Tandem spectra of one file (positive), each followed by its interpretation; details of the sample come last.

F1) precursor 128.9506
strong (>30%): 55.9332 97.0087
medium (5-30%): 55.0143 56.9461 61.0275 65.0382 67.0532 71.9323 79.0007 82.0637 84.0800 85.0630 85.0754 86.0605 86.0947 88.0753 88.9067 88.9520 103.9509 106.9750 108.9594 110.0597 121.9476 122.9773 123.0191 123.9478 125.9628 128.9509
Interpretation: Ion formula probably C2H3Cl2O2+. This scan alone may not settle the call. Much of the strong signal is not assigned to this ion. Eluted at 87 s.

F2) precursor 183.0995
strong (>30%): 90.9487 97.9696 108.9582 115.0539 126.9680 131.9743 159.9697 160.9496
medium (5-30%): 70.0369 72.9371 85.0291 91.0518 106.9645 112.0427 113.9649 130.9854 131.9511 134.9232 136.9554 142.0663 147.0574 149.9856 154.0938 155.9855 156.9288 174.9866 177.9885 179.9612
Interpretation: No formula scored well. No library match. Eluted at 87 s.

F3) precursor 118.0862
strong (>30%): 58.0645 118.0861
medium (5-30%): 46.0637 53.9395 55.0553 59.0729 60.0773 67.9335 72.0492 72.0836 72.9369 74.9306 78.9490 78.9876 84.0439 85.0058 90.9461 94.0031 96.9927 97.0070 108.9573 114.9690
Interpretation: The ion is C5H12NO2+. Eluted at 89 s.

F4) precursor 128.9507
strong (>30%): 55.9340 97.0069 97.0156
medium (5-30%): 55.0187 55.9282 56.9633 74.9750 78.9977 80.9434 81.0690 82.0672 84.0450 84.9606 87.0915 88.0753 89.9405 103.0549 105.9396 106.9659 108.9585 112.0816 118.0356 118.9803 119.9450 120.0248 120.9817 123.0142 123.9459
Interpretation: Ion formula probably C2H3Cl2O2+. This scan alone may not settle the call. Much of the strong signal is not assigned to this ion. Eluted at 90 s.

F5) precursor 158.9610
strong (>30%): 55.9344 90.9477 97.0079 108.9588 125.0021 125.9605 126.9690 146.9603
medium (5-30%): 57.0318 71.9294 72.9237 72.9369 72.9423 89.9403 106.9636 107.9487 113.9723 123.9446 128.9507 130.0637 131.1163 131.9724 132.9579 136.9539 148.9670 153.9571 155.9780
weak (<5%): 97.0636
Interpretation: Reads as inorganic or metal-containing ion. Eluted at 90 s.

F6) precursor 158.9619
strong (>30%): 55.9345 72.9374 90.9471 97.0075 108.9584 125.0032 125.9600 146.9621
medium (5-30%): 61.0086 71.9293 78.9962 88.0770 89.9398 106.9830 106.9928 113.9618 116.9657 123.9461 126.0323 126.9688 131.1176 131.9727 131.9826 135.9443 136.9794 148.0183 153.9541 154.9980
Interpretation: Reads as inorganic or metal-containing ion. Eluted at 91 s.

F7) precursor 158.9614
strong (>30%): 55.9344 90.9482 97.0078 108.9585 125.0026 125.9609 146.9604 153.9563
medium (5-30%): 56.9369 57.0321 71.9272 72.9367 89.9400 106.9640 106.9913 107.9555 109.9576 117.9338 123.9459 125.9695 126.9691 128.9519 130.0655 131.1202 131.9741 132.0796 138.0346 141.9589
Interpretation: Reads as inorganic or metal-containing ion. Eluted at 92 s.

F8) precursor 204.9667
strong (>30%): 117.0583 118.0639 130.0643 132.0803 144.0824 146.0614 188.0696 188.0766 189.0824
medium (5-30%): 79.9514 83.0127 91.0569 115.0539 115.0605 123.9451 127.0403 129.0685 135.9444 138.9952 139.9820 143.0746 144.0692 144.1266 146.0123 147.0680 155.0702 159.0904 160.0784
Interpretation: No formula scored well. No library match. Eluted at 93 s.

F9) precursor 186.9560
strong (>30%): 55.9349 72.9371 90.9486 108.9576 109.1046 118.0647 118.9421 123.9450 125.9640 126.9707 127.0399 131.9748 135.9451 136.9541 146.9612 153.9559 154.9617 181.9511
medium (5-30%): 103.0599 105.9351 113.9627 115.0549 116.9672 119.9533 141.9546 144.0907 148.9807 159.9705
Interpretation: Reads as inorganic or metal-containing ion. Eluted at 93 s.

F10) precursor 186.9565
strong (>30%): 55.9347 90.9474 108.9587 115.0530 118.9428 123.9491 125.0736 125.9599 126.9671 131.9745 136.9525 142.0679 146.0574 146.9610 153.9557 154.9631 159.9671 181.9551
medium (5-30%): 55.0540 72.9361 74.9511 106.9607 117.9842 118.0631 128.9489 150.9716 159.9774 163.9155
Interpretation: Reads as inorganic or metal-containing ion. Eluted at 94 s.

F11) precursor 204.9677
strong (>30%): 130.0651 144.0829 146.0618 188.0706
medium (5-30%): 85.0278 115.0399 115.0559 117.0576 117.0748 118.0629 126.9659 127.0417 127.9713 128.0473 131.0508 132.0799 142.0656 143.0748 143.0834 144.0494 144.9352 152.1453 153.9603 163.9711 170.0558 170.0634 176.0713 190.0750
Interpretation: No formula scored well. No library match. Eluted at 95 s.

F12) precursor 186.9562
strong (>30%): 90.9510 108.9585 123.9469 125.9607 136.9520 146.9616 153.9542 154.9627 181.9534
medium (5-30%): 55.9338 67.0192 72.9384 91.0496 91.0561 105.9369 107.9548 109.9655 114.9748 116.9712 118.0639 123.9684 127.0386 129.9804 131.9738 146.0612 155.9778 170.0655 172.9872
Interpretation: Reads as inorganic or metal-containing ion. Eluted at 96 s.

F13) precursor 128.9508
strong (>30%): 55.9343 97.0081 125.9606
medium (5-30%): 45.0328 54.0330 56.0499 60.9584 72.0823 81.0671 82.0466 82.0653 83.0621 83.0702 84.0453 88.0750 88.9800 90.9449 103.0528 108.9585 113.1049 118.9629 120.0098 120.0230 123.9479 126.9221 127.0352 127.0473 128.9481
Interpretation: Ion formula probably C2H3Cl2O2+. This scan alone may not settle the call. Much of the strong signal is not assigned to this ion. Eluted at 98 s.

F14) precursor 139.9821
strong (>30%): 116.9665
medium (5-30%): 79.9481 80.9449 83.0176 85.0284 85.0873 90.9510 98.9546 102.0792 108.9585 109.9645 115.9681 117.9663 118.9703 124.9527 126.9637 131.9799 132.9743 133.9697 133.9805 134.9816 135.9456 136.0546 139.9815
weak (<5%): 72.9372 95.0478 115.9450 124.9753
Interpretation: Reads as inorganic or metal-containing ion. Eluted at 99 s.

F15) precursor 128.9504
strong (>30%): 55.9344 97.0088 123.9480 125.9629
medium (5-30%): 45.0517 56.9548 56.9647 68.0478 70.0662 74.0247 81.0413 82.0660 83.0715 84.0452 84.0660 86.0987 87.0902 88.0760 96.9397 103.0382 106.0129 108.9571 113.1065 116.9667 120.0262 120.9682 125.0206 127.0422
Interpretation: Ion formula probably C2H3Cl2O2+. Much of the strong signal is not assigned to this ion. Eluted at 100 s.

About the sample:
Sample origin: Dictyotales
Mass spectrometer: UHPLC-ESI-MS qTof
Preparation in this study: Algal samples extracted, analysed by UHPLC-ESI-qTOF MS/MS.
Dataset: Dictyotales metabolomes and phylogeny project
Tags: Dictyotales, Biogeography, Chemotaxonomy, Phylogeny
